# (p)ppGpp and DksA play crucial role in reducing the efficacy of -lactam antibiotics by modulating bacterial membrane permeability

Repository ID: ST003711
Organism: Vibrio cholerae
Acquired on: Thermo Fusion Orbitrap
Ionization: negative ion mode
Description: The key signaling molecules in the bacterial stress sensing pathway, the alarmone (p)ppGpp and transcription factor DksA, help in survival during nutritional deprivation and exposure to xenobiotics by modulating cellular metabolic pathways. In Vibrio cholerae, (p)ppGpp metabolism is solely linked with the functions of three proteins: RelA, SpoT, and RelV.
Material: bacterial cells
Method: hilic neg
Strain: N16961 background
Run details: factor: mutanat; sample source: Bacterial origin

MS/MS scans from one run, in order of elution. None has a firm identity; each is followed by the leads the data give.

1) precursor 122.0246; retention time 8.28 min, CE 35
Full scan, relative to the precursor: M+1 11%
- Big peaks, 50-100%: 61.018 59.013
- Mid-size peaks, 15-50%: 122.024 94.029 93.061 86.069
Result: C6H4NO2-; most likely C6H5NO2 as [M-H]-. No structure assigned.

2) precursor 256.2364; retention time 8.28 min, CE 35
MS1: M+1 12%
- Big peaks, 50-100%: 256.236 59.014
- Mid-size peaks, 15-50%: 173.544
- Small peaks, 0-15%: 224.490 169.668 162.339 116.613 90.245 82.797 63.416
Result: C16H31O2-; most likely C16H32O2 as [M-H]-. No structure assigned. Class: Fatty Acyls. The selected precursor is its M+1 isotope peak.

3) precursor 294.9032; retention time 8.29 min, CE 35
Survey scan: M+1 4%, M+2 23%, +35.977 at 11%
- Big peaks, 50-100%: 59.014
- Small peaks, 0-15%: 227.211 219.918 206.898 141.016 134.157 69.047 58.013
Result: Reads as salt cluster ion (C4H6O8ClK2-). This scan alone may not settle the call.
